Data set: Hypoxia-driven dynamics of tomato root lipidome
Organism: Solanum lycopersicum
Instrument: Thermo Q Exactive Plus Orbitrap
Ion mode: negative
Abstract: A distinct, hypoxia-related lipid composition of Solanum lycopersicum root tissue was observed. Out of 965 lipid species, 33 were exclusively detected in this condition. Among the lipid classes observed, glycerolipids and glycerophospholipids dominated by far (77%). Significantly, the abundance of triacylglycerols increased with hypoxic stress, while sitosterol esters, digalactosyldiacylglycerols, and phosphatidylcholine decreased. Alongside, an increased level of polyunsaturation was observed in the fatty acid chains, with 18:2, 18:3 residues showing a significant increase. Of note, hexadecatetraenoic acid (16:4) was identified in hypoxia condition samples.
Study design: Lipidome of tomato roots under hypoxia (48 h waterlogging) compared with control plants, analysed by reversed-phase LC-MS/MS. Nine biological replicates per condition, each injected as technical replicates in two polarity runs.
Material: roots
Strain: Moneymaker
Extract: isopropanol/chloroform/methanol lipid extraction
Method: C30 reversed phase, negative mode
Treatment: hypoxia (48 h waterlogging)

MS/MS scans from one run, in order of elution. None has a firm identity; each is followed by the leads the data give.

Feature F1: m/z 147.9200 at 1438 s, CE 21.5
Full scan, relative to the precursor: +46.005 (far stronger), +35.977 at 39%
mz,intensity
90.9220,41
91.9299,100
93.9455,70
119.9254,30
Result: Likely inorganic or metal-containing ion. (p = 0.80)

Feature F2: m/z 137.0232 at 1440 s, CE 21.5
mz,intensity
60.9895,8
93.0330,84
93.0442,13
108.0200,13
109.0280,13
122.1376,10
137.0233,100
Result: Likely inorganic or metal-containing ion. This scan alone may not settle the call. (p = 0.78)

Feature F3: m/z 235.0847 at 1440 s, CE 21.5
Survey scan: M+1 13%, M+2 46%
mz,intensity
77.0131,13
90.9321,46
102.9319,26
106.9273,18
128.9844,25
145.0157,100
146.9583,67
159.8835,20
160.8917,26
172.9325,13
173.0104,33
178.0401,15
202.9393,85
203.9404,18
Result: Likely inorganic or metal-containing ion. This scan alone may not settle the call. (p = 0.78)

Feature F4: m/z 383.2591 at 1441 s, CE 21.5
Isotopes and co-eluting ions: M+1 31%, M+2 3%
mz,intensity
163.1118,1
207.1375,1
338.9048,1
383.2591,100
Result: Composition C25H35O3-; not identified further. This scan alone may not settle the call.

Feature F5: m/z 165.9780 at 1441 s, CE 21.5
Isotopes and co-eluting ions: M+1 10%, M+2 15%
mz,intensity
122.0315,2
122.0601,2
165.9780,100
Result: Likely inorganic or metal-containing ion. This scan alone may not settle the call. (p = 0.78)

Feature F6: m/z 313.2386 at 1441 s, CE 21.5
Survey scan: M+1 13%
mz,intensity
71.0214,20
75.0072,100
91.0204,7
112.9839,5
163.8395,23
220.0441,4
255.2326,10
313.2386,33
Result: C18H33O4-; most likely C18H34O4 as [M-H]-. No structure assigned. Much of the strong signal is not assigned to this ion.

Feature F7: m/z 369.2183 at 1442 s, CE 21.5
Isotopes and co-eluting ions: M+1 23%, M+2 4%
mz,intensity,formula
75.9537,12,
93.0211,7,
112.9268,7,
116.9680,8,
233.1657,59,C14H21N2O-
295.1807,100,C19H23N2O- (C3H6O2 lost)
323.1894,9,
350.7463,10,
Result: Ion formula probably C22H29N2O3-. (p = 0.51)

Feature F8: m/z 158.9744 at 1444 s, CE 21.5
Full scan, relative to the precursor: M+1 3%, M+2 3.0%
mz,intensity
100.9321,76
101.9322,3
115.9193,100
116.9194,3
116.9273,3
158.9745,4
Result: Likely inorganic or metal-containing ion. (p = 0.80)

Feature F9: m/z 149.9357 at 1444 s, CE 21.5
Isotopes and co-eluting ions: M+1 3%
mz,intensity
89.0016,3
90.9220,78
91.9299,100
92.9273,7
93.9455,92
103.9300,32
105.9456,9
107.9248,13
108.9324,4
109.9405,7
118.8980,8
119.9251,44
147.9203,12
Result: Likely inorganic or metal-containing ion. (p = 0.80)

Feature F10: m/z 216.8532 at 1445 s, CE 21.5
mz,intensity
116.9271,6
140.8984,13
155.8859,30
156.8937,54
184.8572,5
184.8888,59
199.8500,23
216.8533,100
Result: Likely inorganic or metal-containing ion. (p = 0.80) The spectrum may be mixed.

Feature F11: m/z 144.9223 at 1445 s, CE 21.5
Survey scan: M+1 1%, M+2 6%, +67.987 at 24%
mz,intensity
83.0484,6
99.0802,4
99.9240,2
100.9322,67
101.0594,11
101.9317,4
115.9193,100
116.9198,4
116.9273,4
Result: Likely inorganic or metal-containing ion. (p = 0.80)

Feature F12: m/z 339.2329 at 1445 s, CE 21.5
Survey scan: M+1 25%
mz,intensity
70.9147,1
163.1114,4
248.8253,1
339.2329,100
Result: Composition C23H31O2-; not identified further.

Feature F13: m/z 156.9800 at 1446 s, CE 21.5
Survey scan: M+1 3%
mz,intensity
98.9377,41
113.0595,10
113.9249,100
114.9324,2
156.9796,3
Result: Likely inorganic or metal-containing ion. (p = 0.80)

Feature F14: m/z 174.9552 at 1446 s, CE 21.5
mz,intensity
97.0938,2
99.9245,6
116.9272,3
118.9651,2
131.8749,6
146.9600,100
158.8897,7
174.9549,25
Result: Likely inorganic or metal-containing ion. This scan alone may not settle the call. (p = 0.78)

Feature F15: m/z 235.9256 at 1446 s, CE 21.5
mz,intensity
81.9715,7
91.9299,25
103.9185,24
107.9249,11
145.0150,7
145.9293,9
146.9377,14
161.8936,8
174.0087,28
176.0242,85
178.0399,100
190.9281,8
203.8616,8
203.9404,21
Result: Likely inorganic or metal-containing ion. (p = 0.80) The spectrum may be mixed.

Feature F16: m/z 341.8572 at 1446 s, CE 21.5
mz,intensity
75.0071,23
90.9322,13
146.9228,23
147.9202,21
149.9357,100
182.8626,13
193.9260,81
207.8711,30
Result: Likely inorganic or metal-containing ion. (p = 0.80)
